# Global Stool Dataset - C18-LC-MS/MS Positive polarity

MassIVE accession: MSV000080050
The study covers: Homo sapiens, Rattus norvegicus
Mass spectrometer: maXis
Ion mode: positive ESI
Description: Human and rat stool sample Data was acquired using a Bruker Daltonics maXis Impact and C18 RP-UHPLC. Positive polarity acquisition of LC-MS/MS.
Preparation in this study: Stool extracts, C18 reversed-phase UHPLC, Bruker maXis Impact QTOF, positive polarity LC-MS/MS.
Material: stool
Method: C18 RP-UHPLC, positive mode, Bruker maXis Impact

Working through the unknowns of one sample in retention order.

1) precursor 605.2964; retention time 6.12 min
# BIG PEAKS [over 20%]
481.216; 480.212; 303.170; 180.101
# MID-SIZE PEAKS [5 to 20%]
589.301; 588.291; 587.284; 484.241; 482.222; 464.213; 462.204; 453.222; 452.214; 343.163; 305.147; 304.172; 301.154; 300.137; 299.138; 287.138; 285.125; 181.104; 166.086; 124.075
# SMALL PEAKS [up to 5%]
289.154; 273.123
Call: Ion C33H41N4O7+, likely [M+H]+ of C33H40N4O7; structure open. A better scan would help confirm this. Estimated probability 0.91.

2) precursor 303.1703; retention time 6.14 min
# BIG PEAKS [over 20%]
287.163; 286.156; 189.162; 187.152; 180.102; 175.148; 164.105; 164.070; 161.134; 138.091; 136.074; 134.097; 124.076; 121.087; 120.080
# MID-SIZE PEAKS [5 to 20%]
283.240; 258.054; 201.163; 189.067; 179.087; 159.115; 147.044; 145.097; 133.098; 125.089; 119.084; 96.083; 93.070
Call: Ion formula probably C17H23N2O3+.

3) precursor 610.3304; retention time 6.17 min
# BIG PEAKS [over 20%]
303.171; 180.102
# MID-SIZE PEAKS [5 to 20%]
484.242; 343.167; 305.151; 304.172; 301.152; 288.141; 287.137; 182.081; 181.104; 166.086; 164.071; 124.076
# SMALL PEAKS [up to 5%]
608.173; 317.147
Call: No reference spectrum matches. No confident formula. By mass alone: 166.086 C9H12NO2+, 124.076 C7H10NO+.

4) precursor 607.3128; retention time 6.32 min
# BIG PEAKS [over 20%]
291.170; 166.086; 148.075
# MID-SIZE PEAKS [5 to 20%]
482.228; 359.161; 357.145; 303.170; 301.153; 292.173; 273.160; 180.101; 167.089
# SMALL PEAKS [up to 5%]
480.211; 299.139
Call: Ion C33H43N4O7+, likely [M+H]+ of C33H42N4O7; structure open. Estimated probability 0.71.

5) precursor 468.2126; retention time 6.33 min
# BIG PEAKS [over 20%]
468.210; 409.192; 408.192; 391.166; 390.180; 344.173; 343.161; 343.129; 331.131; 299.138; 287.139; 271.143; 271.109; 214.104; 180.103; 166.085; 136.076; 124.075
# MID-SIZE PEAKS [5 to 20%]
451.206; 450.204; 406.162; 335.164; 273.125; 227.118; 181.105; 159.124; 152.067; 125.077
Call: Ion C25H30N3O6+, likely [M+H]+ of C25H29N3O6; structure open. Estimated probability 0.73.

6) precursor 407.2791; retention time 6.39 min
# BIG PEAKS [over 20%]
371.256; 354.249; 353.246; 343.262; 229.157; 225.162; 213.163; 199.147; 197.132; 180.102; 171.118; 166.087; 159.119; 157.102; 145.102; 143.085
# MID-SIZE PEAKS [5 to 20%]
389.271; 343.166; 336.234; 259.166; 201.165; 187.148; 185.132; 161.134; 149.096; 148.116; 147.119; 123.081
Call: The ion is C24H39O5+.

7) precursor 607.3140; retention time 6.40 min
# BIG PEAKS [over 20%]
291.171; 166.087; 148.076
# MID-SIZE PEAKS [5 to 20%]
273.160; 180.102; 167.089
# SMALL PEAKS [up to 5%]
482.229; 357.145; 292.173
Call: Ion C33H43N4O7+, likely [M+H]+ of C33H42N4O7; structure open. Class: Tetrapyrroles and derivatives. Estimated probability 0.73.

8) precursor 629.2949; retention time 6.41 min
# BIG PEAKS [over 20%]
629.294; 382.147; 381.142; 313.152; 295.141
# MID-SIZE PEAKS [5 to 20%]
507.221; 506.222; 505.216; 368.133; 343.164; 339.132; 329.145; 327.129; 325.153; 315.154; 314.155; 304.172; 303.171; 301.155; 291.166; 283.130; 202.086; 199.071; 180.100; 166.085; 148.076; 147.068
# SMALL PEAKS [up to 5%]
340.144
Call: Ion formula probably C33H42N4NaO7+. Class: Tetrapyrroles and derivatives. Another ion of the same compound would help confirm this. Estimated probability 0.86.

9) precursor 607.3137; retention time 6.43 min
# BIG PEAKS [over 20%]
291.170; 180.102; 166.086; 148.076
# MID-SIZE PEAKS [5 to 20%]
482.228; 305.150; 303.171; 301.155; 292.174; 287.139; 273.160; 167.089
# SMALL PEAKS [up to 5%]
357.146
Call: Ion C33H43N4O7+, likely [M+H]+ of C33H42N4O7; structure open. Estimated probability 0.71.

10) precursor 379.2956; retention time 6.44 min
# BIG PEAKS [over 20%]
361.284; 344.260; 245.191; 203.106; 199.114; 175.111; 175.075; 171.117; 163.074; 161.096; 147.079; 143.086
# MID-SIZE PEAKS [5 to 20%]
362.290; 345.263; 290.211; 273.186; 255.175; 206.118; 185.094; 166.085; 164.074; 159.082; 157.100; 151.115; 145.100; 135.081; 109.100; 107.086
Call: Peaks explained: 361.284 C22H37N2O2+, 175.111 C12H15O+, 175.075 C11H11O2+, 147.079 C10H11O+. Ion formula probably C22H39N2O3+.

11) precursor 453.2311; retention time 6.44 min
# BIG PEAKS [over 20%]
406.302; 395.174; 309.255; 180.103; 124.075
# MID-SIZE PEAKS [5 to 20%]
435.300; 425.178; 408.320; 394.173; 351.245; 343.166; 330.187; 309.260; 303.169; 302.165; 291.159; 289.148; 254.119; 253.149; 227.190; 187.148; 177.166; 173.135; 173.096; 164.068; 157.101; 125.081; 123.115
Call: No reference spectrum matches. No confident formula. By mass alone: 157.101 C12H13+.

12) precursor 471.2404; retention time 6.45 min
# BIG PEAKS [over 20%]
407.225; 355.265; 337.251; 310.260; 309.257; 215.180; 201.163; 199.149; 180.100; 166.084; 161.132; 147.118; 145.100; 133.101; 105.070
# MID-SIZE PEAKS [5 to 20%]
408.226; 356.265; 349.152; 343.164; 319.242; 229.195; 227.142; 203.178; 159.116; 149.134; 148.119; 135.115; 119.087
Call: Fragment formulas: 407.225 C23H35O4S+, 355.265 C21H39O2S+, 309.257 C23H33+, 215.180 C16H23+, 201.163 C15H21+, 161.132 C12H17+. The ion is C24H39O7S+.

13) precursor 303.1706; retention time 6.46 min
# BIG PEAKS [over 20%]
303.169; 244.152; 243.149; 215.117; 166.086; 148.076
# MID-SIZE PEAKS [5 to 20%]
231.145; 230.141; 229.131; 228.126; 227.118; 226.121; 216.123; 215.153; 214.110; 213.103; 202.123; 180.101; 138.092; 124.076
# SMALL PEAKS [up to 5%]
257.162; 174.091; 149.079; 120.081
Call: Tentatively CCC1=C(C)C(=O)NC1=Cc1[nH]c(C)c(CCC(=O)O)c1C or a related isomer (C17H22N2O3, [M+H]+). A better scan would help confirm this. Estimated probability 0.50.
Chance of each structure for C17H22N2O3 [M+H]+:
  CCC1=C(C)C(=O)NC1=Cc1[nH]c(C)c(CCC(=O)O)c1C, p=0.16
  CCC1=C(CC)C(=Cc2[nH]cc(CCC(=O)O)c2C)NC1=O, p=0.03
  CCC1=C(C)C(=O)NC1=Cc1cc(C)c(CCCC(=O)O)[nH]1, p=0.03
  not listed, p=0.78

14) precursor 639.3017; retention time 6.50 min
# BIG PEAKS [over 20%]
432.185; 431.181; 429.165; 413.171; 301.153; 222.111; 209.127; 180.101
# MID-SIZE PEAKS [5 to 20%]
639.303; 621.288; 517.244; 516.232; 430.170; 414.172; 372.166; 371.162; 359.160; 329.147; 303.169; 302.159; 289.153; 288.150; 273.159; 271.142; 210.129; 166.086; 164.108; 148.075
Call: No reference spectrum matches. Candidate ion formulas, none certain: C33H43N4O9+ (97% of fragment height).

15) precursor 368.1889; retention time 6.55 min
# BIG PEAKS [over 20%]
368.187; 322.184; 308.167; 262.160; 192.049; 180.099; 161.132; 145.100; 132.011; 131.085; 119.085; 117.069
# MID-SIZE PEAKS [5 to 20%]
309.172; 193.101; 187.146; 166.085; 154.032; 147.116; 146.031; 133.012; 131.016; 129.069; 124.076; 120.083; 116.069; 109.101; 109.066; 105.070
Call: Ion C19H30NO4S+, likely [M+H]+ of C19H29NO4S; structure open. Estimated probability 0.83.

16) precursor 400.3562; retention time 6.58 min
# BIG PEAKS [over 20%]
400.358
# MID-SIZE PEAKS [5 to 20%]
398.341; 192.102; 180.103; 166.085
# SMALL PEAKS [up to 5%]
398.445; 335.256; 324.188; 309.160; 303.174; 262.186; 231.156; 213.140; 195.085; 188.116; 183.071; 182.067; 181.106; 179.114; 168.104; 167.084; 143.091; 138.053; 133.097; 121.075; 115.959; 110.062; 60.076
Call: Ion formula probably C27H46NO+. A better scan would help confirm this.

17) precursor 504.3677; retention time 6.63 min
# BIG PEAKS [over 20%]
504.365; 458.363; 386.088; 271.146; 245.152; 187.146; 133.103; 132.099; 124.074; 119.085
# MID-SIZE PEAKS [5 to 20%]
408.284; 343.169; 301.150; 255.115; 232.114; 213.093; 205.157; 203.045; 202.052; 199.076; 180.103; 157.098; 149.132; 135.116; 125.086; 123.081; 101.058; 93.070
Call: The ion is C30H50NO5+. A better scan would help confirm this.

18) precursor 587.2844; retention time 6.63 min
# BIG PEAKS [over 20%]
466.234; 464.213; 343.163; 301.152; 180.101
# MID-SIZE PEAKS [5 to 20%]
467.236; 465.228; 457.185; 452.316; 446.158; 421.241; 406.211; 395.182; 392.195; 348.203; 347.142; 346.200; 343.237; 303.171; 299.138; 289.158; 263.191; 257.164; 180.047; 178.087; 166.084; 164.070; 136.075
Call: Ion C33H39N4O6+, likely [M+H]+ of C33H38N4O6; structure open. A better scan would help confirm this. Estimated probability 0.78.
Chance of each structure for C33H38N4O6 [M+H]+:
  C=CC1=C(C)C(Cc2[nH]c(C=C3N=C(CC4NC(=O)C(C)=C4C=C)C(C)=C3CCC(=O)O)c(CCC(=O)O)c2C)NC1=O (in silico), p=0.14
  not listed, p=0.86

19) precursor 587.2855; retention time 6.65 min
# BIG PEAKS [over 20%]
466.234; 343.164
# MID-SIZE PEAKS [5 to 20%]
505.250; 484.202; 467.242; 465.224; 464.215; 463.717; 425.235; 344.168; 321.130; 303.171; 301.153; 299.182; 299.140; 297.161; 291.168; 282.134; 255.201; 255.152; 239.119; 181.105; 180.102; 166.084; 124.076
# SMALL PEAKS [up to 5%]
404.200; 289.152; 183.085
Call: Ion formula probably C33H39N4O6+. Estimated probability 0.56.
Chance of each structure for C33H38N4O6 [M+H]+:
  Phycourobilin, C=CC1=C(C)C(CC2=NC(=Cc3[nH]c(CC4NC(=O)C(C)=C4C=C)c(C)c3CCC(=O)O)C(CCC(=O)O)=C2C)NC1=O, p=0.46
  not listed, p=0.54
